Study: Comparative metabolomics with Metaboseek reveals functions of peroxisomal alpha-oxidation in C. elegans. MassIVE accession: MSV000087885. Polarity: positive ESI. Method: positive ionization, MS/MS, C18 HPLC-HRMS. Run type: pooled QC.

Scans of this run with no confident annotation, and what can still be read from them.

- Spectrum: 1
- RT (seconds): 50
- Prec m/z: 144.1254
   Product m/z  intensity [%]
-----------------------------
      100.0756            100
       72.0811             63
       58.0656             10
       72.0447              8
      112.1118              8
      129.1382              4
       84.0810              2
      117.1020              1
By mass alone: 112.1118 C7H14N+, 100.0756 C5H10NO+, 72.0811 C4H10N+, 72.0447 C3H6NO+.

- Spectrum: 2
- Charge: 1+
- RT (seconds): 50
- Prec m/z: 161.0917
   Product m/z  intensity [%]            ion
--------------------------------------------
       90.0550            100 C3H8NO2+ loss of C3H5NO
      115.0862             15 C5H11N2O+ loss of CH2O2
      161.0916             13 C6H13N2O3+ (precursor)
      144.1015              8
      144.0650              7 C6H10NO3+ loss of NH3
       84.0444              6 C4H6NO+ loss of C2H7NO2
      100.0756              6 C5H10NO+ loss of CH3NO2
       72.0810              4
       86.0967              4
      155.0695              3
       88.0393              3
      116.0704              3
      102.0546              3
       84.0809              3
      110.1518              2
       61.0846              2
       73.9525              2
      114.0911              2
Likely alanyl-L-alanine, CC(N)C(=O)NC(C)C(=O)O or a close isomer (C6H12N2O3, [M+H]+).
Structure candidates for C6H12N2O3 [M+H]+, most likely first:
- alanyl-L-alanine, CC(N)C(=O)NC(C)C(=O)O 0.72
- not listed 0.28

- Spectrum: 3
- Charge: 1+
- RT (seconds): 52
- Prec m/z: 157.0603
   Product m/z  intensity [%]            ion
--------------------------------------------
      111.0550            100 C5H7N2O+ loss of CH2O2
      157.0603             27 C6H9N2O3+ (precursor)
      139.0498             12 C6H7N2O2+ loss of H2O
       83.0605              6 C4H7N2+ loss of C2H2O3
      114.0910              3
      139.0863              2
       82.0527              1
       98.0964              1
       97.0396              1
Likely O=C(O)C(O)Cc1c[nH]cn1 (C6H8N2O3, [M+H]+).
Structure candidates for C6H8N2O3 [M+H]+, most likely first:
- O=C(O)C(O)Cc1c[nH]cn1 0.76
- not listed 0.24

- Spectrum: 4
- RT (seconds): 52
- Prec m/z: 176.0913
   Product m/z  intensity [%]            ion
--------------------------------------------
      130.0971            100
      112.0753             78 C6H10NO+ loss of CH2O2 + H2O
      130.0859             72 C6H12NO2+ loss of CH2O2
       71.0494             46       C4H7O+
      176.0915             30 C7H14NO4+ (precursor)
      158.0807             24 C7H12NO3+ loss of H2O
      134.0808             21 C5H12NO3+ loss of C2H2O
       60.0560             18
      117.0543             13 C5H9O3+ loss of C2H5NO
       70.0654             10       C4H8N+
       84.0445              8 C4H6NO+ loss of C3H8O3
       85.0285              5 C4H5O2+ loss of C3H9NO2
      159.0759              4
       88.0758              3
       99.0440              2
      131.0336              2
      130.0498              2
       84.0807              1
C7H14NO4+; most likely C7H13NO4 as [M+H]+. No structure assigned.
Structure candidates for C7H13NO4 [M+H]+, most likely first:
- 2-aminoheptanedioic acid, NC(CCCCC(=O)O)C(=O)O 0.19
- 2-(ethylamino)pentanedioic acid, CCNC(CCC(=O)O)C(=O)O 0.03
- not listed 0.78

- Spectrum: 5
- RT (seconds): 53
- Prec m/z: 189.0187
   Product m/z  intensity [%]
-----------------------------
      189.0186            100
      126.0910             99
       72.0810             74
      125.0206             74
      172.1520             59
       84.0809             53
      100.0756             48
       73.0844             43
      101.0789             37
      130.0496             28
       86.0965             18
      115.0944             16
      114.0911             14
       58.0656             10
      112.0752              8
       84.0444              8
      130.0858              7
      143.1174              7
By mass alone: 84.0444 C4H6NO+.

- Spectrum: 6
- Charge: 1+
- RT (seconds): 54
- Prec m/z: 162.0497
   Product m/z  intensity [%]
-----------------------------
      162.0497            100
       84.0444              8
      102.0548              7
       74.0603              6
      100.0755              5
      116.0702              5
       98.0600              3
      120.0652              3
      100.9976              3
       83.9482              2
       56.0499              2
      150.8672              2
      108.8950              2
By mass alone: 84.0444 C4H6NO+. Often a marker: 84.0444 (glutamate or glutamine fragment); isomers are possible.

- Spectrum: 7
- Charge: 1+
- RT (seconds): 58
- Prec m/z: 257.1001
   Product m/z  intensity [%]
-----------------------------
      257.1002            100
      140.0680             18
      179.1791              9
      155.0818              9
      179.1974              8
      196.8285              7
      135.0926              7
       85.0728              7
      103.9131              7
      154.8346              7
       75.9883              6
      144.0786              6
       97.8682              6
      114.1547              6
Ion formula C11H14N4NaO2+; adduct and structure open. This ion alone may not settle the call.

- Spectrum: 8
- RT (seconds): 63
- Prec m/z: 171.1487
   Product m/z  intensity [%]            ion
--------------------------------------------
      100.0756            100 C5H10NO+ loss of C4H9N
      171.1487             74 C9H19N2O+ (precursor)
      114.0910             14 C6H12NO+ loss of C3H7N
      112.1117             13 C7H14N+ loss of C2H5NO
       72.0811              6 C4H10N+ loss of C5H9NO
       72.0446              5 C3H6NO+ loss of C6H13N
      153.1020              3
       58.0656              3
      111.0549              3
      124.0486              3
      135.0788              2
       89.0712              2
       75.9823              2
      130.9617              2
       75.1032              2
C9H19N2O+; most likely C9H18N2O as [M+H]+. No structure assigned.
Structure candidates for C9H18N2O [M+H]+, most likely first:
- N-(3-pyrrolidin-1-ylpropyl)acetamide, CC(=O)NCCCN1CCCC1 (in silico) 0.11
- not listed 0.89
